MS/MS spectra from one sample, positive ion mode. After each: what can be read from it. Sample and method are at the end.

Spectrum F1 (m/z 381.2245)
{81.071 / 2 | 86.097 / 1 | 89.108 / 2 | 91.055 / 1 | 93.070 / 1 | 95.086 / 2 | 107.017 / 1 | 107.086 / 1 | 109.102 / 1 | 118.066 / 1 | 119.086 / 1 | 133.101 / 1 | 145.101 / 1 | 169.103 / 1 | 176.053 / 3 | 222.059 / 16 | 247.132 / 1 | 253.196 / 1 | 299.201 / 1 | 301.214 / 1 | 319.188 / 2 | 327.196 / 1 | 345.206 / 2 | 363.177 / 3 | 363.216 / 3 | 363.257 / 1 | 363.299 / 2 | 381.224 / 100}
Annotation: Best ion formula, uncertain: C19H34NaO6+. This ion alone may not settle the call. RT = 6.1 min

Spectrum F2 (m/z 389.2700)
{81.071 / 8 C6H9+ | 93.070 / 8 C7H9+ | 95.086 / 10 C7H11+ | 105.070 / 7 C8H9+ | 107.086 / 12 C8H11+ | 119.086 / 8 C9H11+ | 121.102 / 8 C9H13+ | 133.101 / 8 C10H13+ | 135.117 / 7 C10H15+ | 145.101 / 12 C11H13+ | 147.117 / 10 C11H15+ | 157.101 / 8 C12H13+ | 159.117 / 15 C12H15+ | 173.133 / 8 C13H17+ | 185.133 / 7 C14H17+ | 197.133 / 7 C15H17+ | 199.148 / 10 C15H19+ | 211.149 / 9 C16H19+ | 213.164 / 9 C16H21+ | 227.143 / 13 C16H19O+ | 253.196 / 11 C19H25+ | 255.211 / 18 C19H27+ | 317.227 / 10 C24H29+ (H8O4 lost) | 335.237 / 29 C24H31O+ (3 H2O lost) | 353.248 / 87 C24H33O2+ (2 H2O lost) | 371.189 / 11 | 371.258 / 100 C24H35O3+ (H2O lost) | 389.271 / 25 C24H37O4+ (precursor)}
Annotation: The ion is C24H37O4+. A better scan would help confirm this. (p = 0.94). RT = 6.1 min

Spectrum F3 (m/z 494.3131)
{81.071 / 14 C6H9+ | 86.061 / 15 C4H8NO+ | 93.070 / 10 C7H9+ | 95.086 / 9 C7H11+ | 109.102 / 8 C8H13+ | 134.060 / 16 C8H8NO+ | 136.076 / 15 C8H10NO+ | 151.112 / 19 C10H15O+ | 157.065 / 9 C11H9O+ | 161.060 / 9 C10H9O2+ | 163.112 / 10 C11H15O+ | 165.055 / 16 C9H9O3+ | 182.081 / 23 C9H12NO3+ | 245.155 / 20 C16H21O2+ | 258.185 / 15 C17H24NO+ | 277.216 / 18 C18H29O2+ | 287.165 / 27 C18H23O3+ | 295.170 / 8 | 304.191 / 19 C18H26NO3+ | 312.196 / 100 | 313.180 / 31 | 330.206 / 53 C20H28NO3+ | 376.212 / 50 C21H30NO5+ | 394.274 / 12 C26H36NO2+ | 395.258 / 14 C26H35O3+ (CH9NO4 lost) | 412.285 / 16 C26H38NO3+ (CH6O4 lost) | 430.296 / 12 C26H40NO4+ (CH2O2 + H2O lost) | 476.298 / 9}
Annotation: C27H44NO7+; most likely C27H43NO7 as [M+H]+. No structure assigned. (p = 0.73). RT = 6.2 min

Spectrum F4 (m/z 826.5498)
{145.102 / 1 | 147.117 / 1 | 159.117 / 3 | 173.117 / 2 | 185.133 / 1 | 195.117 / 3 | 197.133 / 2 | 199.148 / 2 | 209.133 / 2 | 211.148 / 2 | 223.148 / 2 | 241.122 / 2 | 243.138 / 5 C16H19O2+ | 259.133 / 2 | 269.154 / 3 | 305.227 / 17 C23H29+ | 309.186 / 3 | 315.210 / 1 | 323.237 / 27 C23H31O+ | 333.221 / 9 C24H29O+ | 341.248 / 3 | 351.232 / 69 C24H31O2+ | 369.243 / 63 C24H33O3+ | 387.253 / 100 C24H35O4+ | 405.264 / 98 C24H37O5+ | 421.165 / 2 | 422.165 / 2 | 422.292 / 3}
Annotation: [2M+NH4]+ of C24H36O5; a weak lead is 3a-7,12-diketo-cholanic-acid, CC(CCC(=O)O)C1CCC2C3C(=O)CC4CC(O)CCC4(C)C3CC(=O)C12C or something close to it. Class: Steroids and steroid derivatives. This ion alone may not settle the call. (p = 0.57). RT = 6.4 min

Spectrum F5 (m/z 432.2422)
{86.061 / 1 | 95.086 / 2 | 97.102 / 2 | 100.022 / 22 C4H6NS+ | 104.071 / 1 | 118.032 / 3 | 118.087 / 2 | 125.096 / 2 | 132.066 / 2 | 146.027 / 100 C5H8NO2S+ | 182.100 / 2 | 201.094 / 3 | 228.105 / 11 C11H18NO2S+ | 244.137 / 3 | 293.211 / 7 C18H29O3+ | 368.226 / 2 | 396.221 / 2 | 414.231 / 6 C21H36NO5S+ (H2O lost) | 432.241 / 15 C21H38NO6S+ (precursor)}
Annotation: C21H38NO6S+; most likely C21H37NO6S as [M+H]+. No structure assigned. A better scan would help confirm this. (p = 0.85). RT = 6.5 min.
Chance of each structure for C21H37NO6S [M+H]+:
- CCCCCC(O)C(C=CC(=O)CCCCCCCC(=O)O)SCC(N)C(=O)O (in silico) 0.10
- CCCCCC1OC1C(CC(=O)CCCCCCCC(=O)O)SCC(N)C(=O)O (in silico) 0.06
- not listed 0.84

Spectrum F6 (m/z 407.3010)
{81.071 / 37 C6H9+ | 93.071 / 11 C7H9+ | 95.086 / 36 C7H11+ | 99.081 / 15 C6H11O+ | 107.086 / 11 C8H11+ | 109.102 / 18 C8H13+ | 113.097 / 7 C7H13O+ | 119.086 / 8 C9H11+ | 121.102 / 13 C9H13+ | 123.117 / 13 C9H15+ | 133.101 / 10 C10H13+ | 135.117 / 11 C10H15+ | 137.133 / 11 C10H17+ | 145.101 / 9 C11H13+ | 147.117 / 18 C11H15+ | 149.133 / 10 C11H17+ | 159.117 / 10 C12H15+ | 161.133 / 7 C12H17+ | 163.112 / 8 C11H15O+ | 173.133 / 10 C13H17+ | 243.211 / 12 C18H27+ | 261.222 / 17 C18H29O+ | 279.232 / 100 C18H31O2+ | 297.243 / 15 C18H33O3+ | 335.237 / 13 | 353.247 / 52 | 371.258 / 29 | 389.272 / 7}
Annotation: C21H43O7+; most likely C21H42O7 as [M+H]+. No structure assigned. (p = 0.74). RT = 6.5 min

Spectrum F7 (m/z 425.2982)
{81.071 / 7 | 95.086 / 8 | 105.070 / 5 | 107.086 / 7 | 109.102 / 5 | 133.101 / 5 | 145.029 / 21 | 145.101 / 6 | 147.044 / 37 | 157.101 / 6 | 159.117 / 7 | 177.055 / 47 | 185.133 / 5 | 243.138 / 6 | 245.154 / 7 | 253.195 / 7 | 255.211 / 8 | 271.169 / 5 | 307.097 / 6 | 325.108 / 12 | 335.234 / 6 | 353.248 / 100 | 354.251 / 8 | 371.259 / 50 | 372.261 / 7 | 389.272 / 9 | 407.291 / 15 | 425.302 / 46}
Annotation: Fragments with one fitting formula: 159.117 C12H15+, 157.101 C12H13+, 145.101 C11H13+, 133.101 C10H13+, 109.102 C8H13+, 107.086 C8H11+, 105.070 C8H9+, 95.086 C7H11+, 81.071 C6H9+. RT = 6.5 min

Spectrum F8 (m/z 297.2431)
{81.071 / 41 C6H9+ | 83.086 / 7 C6H11+ | 85.102 / 17 C6H13+ | 93.071 / 10 C7H9+ | 95.086 / 35 C7H11+ | 107.086 / 11 C8H11+ | 109.102 / 15 C8H13+ | 111.045 / 7 C6H7O2+ | 113.097 / 25 C7H13O+ | 121.102 / 12 C9H13+ | 123.117 / 14 C9H15+ | 131.086 / 8 C10H11+ | 133.101 / 15 C10H13+ | 135.117 / 7 C10H15+ | 147.117 / 13 C11H15+ | 149.133 / 12 C11H17+ | 159.117 / 7 C12H15+ | 167.086 / 8 | 173.133 / 21 | 181.101 / 7 | 187.148 / 8 | 209.133 / 100 | 237.128 / 7 | 243.211 / 8 C18H27+ (3 H2O lost) | 251.128 / 14 | 251.180 / 69 | 261.222 / 13 C18H29O+ (2 H2O lost) | 279.232 / 41 C18H31O2+ (H2O lost)}
Annotation: The ion is C18H33O3+. (p = 0.99). RT = 6.5 min

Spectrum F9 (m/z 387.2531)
{81.071 / 6 C6H9+ | 93.070 / 5 C7H9+ | 95.086 / 6 C7H11+ | 107.086 / 5 C8H11+ | 109.102 / 5 C8H13+ | 119.086 / 5 C9H11+ | 145.101 / 5 C11H13+ | 157.101 / 6 C12H13+ | 159.117 / 5 C12H15+ | 182.097 / 14 | 197.133 / 4 C15H17+ | 199.148 / 5 C15H19+ | 209.133 / 8 C16H17+ | 210.092 / 86 | 223.149 / 7 C17H19+ | 227.143 / 8 C16H19O+ | 238.086 / 10 | 241.159 / 5 C17H21O+ | 245.154 / 5 C16H21O2+ | 295.180 / 4 | 305.228 / 5 C23H29+ (CH6O4 lost) | 315.212 / 6 C24H27+ (H8O4 lost) | 323.237 / 7 C23H31O+ (CH2O2 + H2O lost) | 333.222 / 21 C24H29O+ (3 H2O lost) | 341.248 / 5 C23H33O2+ (CH2O2 lost) | 351.232 / 45 C24H31O2+ (2 H2O lost) | 369.243 / 47 C24H33O3+ (H2O lost) | 387.254 / 100 C24H35O4+ (precursor)}
Annotation: The ion is C24H35O4+. Class: Steroids and steroid derivatives. (p = 0.97). RT = 6.5 min

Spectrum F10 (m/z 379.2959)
{81.067 / 2 | 81.073 / 4 | 93.073 / 2 | 95.088 / 6 | 97.068 / 2 | 107.088 / 2 | 109.104 / 4 | 113.063 / 2 | 119.088 / 2 | 121.104 / 2 | 133.104 / 2 | 147.083 / 2 | 152.110 / 2 | 153.105 / 2 | 154.089 / 2 | 194.118 / 2 C11H16NO2+ | 203.180 / 2 C15H23+ | 221.190 / 2 C15H25O+ | 227.180 / 3 | 245.190 / 5 C17H25O+ | 255.174 / 3 | 263.201 / 3 C17H27O2+ | 273.185 / 2 | 290.212 / 2 C18H28NO2+ (C4H11NO lost) | 344.259 / 14 C22H34NO2+ (H2O + NH3 lost) | 361.285 / 18 C22H37N2O2+ (H2O lost) | 362.269 / 17 C22H36NO3+ (NH3 lost) | 379.295 / 100 C22H39N2O3+ (precursor)}
Annotation: The ion is C22H39N2O3+. A better scan would help confirm this. (p = 0.93). RT = 6.6 min

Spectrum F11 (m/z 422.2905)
{81.071 / 5 C6H9+ | 93.071 / 4 C7H9+ | 95.086 / 7 C7H11+ | 107.086 / 5 C8H11+ | 109.102 / 5 C8H13+ | 110.061 / 17 | 121.102 / 7 C9H13+ | 125.097 / 4 C8H13O+ | 145.101 / 5 C11H13+ | 163.112 / 7 C11H15O+ | 181.122 / 9 C11H17O2+ | 209.133 / 6 C16H17+ | 223.149 / 4 C17H19+ | 225.128 / 4 C16H17O+ | 243.138 / 8 | 251.180 / 5 | 269.153 / 5 | 277.217 / 14 C18H29O2+ | 295.227 / 17 C18H31O3+ | 309.185 / 6 C21H25O2+ | 315.212 / 5 | 325.216 / 5 C22H29O2+ (C2H11NO3 lost) | 333.222 / 30 C24H29O+ (H11NO4 lost) | 343.227 / 9 C22H31O3+ (C2H9NO2 lost) | 351.232 / 82 C24H31O2+ (H9NO3 lost) | 369.242 / 100 C24H33O3+ (2 H2O + NH3 lost) | 387.252 / 46 C24H35O4+ (H2O + NH3 lost) | 405.264 / 16 C24H37O5+ (NH3 lost)}
Annotation: [M+NH4]+ of C24H36O5; a weak lead is 3a-7,12-diketo-cholanic-acid, CC(CCC(=O)O)C1CCC2C3C(=O)CC4CC(O)CCC4(C)C3CC(=O)C12C or something close to it. Class: Steroids and steroid derivatives. (p = 0.67). RT = 6.7 min.
Chance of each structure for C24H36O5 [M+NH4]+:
- 3a-7,12-diketo-cholanic-acid, CC(CCC(=O)O)C1CCC2C3C(=O)CC4CC(O)CCC4(C)C3CC(=O)C12C 0.44
- not listed 0.56

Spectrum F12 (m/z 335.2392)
{81.071 / 7 C6H9+ | 85.065 / 5 C5H9O+ | 93.070 / 5 C7H9+ | 95.086 / 10 C7H11+ | 105.070 / 4 C8H9+ | 119.086 / 7 C9H11+ | 121.101 / 5 C9H13+ | 145.101 / 4 C11H13+ | 157.101 / 6 C12H13+ | 171.117 / 6 C13H15+ | 183.117 / 9 C14H15+ | 197.133 / 6 C15H17+ | 199.149 / 8 C15H19+ | 209.133 / 85 C16H17+ | 211.148 / 5 C16H19+ | 223.148 / 7 C17H19+ | 225.163 / 6 C17H21+ | 227.143 / 59 C16H19O+ | 235.148 / 13 C18H19+ | 249.164 / 4 C19H21+ (C5H10O lost) | 253.159 / 19 C18H21O+ (C6H10 lost) | 261.163 / 6 C20H21+ (C4H10O lost) | 263.180 / 6 C20H23+ (C4H8O lost) | 279.175 / 5 C20H23O+ (C4H8 lost) | 291.210 / 10 C22H27+ (C2H4O lost) | 307.242 / 5 C23H31+ (CO lost) | 317.227 / 62 C24H29+ (H2O lost) | 335.238 / 100 C24H31O+ (precursor)}
Annotation: Best ion formula, uncertain: C24H31O+. (p = 0.85). RT = 6.8 min

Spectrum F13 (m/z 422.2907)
{95.086 / 2 | 96.045 / 3 | 145.101 / 2 | 157.101 / 2 | 159.117 / 3 | 195.117 / 2 | 197.133 / 4 C15H17+ | 199.148 / 4 | 209.133 / 7 C16H17+ | 211.148 / 2 | 223.148 / 4 C17H19+ | 225.127 / 3 | 227.143 / 4 C16H19O+ | 229.159 / 6 C16H21O+ | 243.138 / 29 | 269.154 / 5 | 281.190 / 3 | 293.190 / 3 | 299.201 / 2 | 305.226 / 8 C23H29+ | 315.211 / 3 | 323.237 / 14 C23H31O+ (CH9NO4 lost) | 333.221 / 13 C24H29O+ (H11NO4 lost) | 351.232 / 43 C24H31O2+ (H9NO3 lost) | 369.243 / 100 C24H33O3+ (2 H2O + NH3 lost) | 387.253 / 49 C24H35O4+ (H2O + NH3 lost) | 405.264 / 15 C24H37O5+ (NH3 lost) | 422.291 / 8 C24H40NO5+ (precursor)}
Annotation: [M+NH4]+ of C24H36O5; a weak lead is 3a-7,12-diketo-cholanic-acid, CC(CCC(=O)O)C1CCC2C3C(=O)CC4CC(O)CCC4(C)C3CC(=O)C12C or something close to it. Class: Steroids and steroid derivatives. (p = 0.70). RT = 6.8 min.
Chance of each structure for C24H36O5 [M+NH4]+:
- 3a-7,12-diketo-cholanic-acid, CC(CCC(=O)O)C1CCC2C3C(=O)CC4CC(O)CCC4(C)C3CC(=O)C12C 0.46
- not listed 0.54

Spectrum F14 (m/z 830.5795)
{145.101 / 2 | 197.132 / 2 | 199.148 / 3 | 209.133 / 2 | 211.148 / 2 | 213.164 / 3 | 225.164 / 3 | 227.143 / 4 | 229.159 / 3 | 231.174 / 2 | 235.148 / 4 | 243.138 / 9 C16H19O2+ | 243.174 / 2 | 245.154 / 7 C16H21O2+ | 253.159 / 6 C18H21O+ | 261.186 / 2 | 271.169 / 12 C18H23O2+ | 285.185 / 2 | 297.185 / 2 | 307.242 / 9 C23H31+ | 317.227 / 8 C24H29+ | 325.253 / 5 C23H33O+ | 335.237 / 30 C24H31O+ | 353.248 / 97 C24H33O2+ | 371.258 / 100 C24H35O3+ | 389.269 / 75 C24H37O4+ | 407.279 / 64 C24H39O5+ | 424.306 / 15 C24H42NO5+}
Annotation: [2M+NH4]+ of C24H38O5; probably 3-Dehydrocholic acid, CC(CCC(=O)O)C1CCC2C3C(O)CC4CC(=O)CCC4(C)C3CC(O)C12C or a near isomer. This ion alone may not settle the call. (p = 0.76). RT = 6.8 min

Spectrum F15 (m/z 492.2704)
{86.097 / 10 C5H12N+ | 91.055 / 6 C7H7+ | 112.112 / 4 | 130.065 / 3 | 132.102 / 5 C6H14NO2+ | 141.139 / 2 | 152.107 / 2 | 158.097 / 3 | 158.118 / 9 C8H16NO2+ | 169.134 / 8 C9H17N2O+ | 172.097 / 2 | 174.092 / 17 C11H12NO+ | 202.086 / 4 | 215.139 / 5 C10H19N2O3+ | 243.149 / 14 C15H19N2O+ | 259.181 / 7 C16H23N2O+ | 269.165 / 3 | 271.144 / 2 | 287.176 / 19 C17H23N2O2+ | 289.155 / 16 C16H21N2O3+ | 297.160 / 2 | 315.170 / 5 C18H23N2O3+ | 317.150 / 3 | 333.181 / 100 C18H25N2O4+ | 361.176 / 3 | 402.239 / 2 | 448.245 / 4 | 492.269 / 8 C25H38N3O7+ (precursor)}
Annotation: Best ion formula, uncertain: C25H38N3O7+. (p = 0.52). RT = 6.9 min

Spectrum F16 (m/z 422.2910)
{101.062 / 1 | 107.088 / 2 | 145.101 / 2 | 157.101 / 2 | 183.117 / 2 | 199.148 / 2 | 209.133 / 9 C16H17+ | 223.148 / 2 | 225.128 / 2 | 227.143 / 5 C16H19O+ | 241.159 / 2 | 243.138 / 4 | 245.154 / 2 | 251.179 / 2 | 269.155 / 2 | 275.180 / 2 | 281.190 / 3 | 293.190 / 3 | 299.201 / 9 | 311.201 / 2 | 315.211 / 2 | 323.237 / 5 C23H31O+ (CH9NO4 lost) | 333.221 / 15 C24H29O+ (H11NO4 lost) | 351.232 / 35 C24H31O2+ (H9NO3 lost) | 369.243 / 100 C24H33O3+ (2 H2O + NH3 lost) | 387.253 / 16 C24H35O4+ (H2O + NH3 lost) | 405.264 / 2 | 422.288 / 18 C24H40NO5+ (precursor)}
Annotation: [M+NH4]+ of C24H36O5; a weak lead is 3a-7,12-diketo-cholanic-acid, CC(CCC(=O)O)C1CCC2C3C(=O)CC4CC(O)CCC4(C)C3CC(=O)C12C or something close to it. Class: Steroids and steroid derivatives. (p = 0.68). RT = 7.0 min.
Chance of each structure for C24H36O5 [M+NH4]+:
- 3a-7,12-diketo-cholanic-acid, CC(CCC(=O)O)C1CCC2C3C(=O)CC4CC(O)CCC4(C)C3CC(=O)C12C 0.45
- not listed 0.55

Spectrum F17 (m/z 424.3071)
{95.086 / 3 | 101.060 / 3 | 105.070 / 2 | 145.101 / 4 | 157.101 / 3 | 159.117 / 5 C12H15+ | 185.133 / 2 | 197.133 / 5 C15H17+ | 199.149 / 2 | 211.148 / 4 | 213.164 / 2 | 225.165 / 3 | 227.179 / 2 | 239.180 / 3 | 243.138 / 6 | 245.154 / 5 | 252.188 / 4 | 253.195 / 4 | 259.169 / 3 | 271.169 / 6 | 297.185 / 2 | 307.245 / 5 | 311.201 / 6 C21H27O2+ | 317.227 / 5 | 335.237 / 14 C24H31O+ (H11NO4 lost) | 353.248 / 100 C24H33O2+ (H9NO3 lost) | 371.258 / 85 C24H35O3+ (2 H2O + NH3 lost) | 389.269 / 16 C24H37O4+ (H2O + NH3 lost)}
Annotation: [M+NH4]+ of C24H38O5; probably 3-Dehydrocholic acid, CC(CCC(=O)O)C1CCC2C3C(O)CC4CC(=O)CCC4(C)C3CC(O)C12C or a near isomer. (p = 0.81). RT = 7.0 min.
Chance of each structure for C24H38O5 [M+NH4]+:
- 3-Dehydrocholic acid, CC(CCC(=O)O)C1CCC2C3C(O)CC4CC(=O)CCC4(C)C3CC(O)C12C 0.42
- 6alpha,7alpha-Dihydroxy-3-oxo-5beta-cholan-24-oic Acid, CC(CCC(=O)O)C1CCC2C3C(O)C(O)C4CC(=O)CCC4(C)C3CCC12C 0.06
- 6beta,12alpha-Dihydroxy-3-oxo-5beta-cholan-24-oic Acid, CC(CCC(=O)O)C1CCC2C3CC(O)C4CC(=O)CCC4(C)C3CC(O)C12C 0.05
- CC(CCC(=O)O)C1CCC2C3CCC4CC(O)CC(=O)C4(C)C3CC(O)C12C 0.05
- not listed 0.42

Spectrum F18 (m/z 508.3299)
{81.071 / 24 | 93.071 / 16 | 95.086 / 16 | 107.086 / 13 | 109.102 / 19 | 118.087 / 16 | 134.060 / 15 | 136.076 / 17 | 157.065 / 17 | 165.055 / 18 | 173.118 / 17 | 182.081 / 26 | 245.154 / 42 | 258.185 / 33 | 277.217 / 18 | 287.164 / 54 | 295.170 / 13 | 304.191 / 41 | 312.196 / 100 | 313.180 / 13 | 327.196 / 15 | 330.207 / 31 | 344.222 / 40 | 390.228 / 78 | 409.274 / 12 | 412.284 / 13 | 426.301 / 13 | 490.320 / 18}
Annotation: Neutral losses: H2O to 490.320. Tentative formulas, best first: C28H46NO7+, score 0.65. Assuming C28H46NO7+: assigned ions: 490.320 C28H44NO6+, 426.301 C27H40NO3+, 412.284 C26H38NO3+, 409.274 C27H37O3+, 390.228 C22H32NO5+, 344.222 C21H30NO3+, 330.207 C20H28NO3+, 304.191 C18H26NO3+, 287.164 C18H23O3+, 277.217 C18H29O2+, 258.185 C17H24NO+, 245.154 C16H21O2+, 182.081 C9H12NO3+, 173.118 C9H17O3+, 165.055 C9H9O3+, 157.065 C11H9O+, 136.076 C8H10NO+, 134.060 C8H8NO+, 118.087 C5H12NO2+, 109.102 C8H13+, 107.086 C8H11+, 95.086 C7H11+, 93.071 C7H9+, 81.071 C6H9+. RT = 7.0 min

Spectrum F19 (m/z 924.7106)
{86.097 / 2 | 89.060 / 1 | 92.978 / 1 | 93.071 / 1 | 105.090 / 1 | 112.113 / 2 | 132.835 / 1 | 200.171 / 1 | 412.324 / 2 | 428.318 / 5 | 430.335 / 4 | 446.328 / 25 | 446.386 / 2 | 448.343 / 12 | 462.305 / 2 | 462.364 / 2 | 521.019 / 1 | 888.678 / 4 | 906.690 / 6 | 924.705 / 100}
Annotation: Fragments with one fitting formula: 112.113 C7H14N+, 93.071 C7H9+, 89.060 C4H9O2+, 86.097 C5H12N+. RT = 7.0 min

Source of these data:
Organism or sample type: Mus musculus
MS platform: Q Exactive
Preparation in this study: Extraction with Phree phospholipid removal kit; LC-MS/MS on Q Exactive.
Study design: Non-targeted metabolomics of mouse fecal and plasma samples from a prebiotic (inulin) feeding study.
Extract: Phree phospholipid removal kit
Treatment: inulin prebiotic
Material: feces
Study: Plasma and Fecal Samples
Tags: metabolomics, plasma
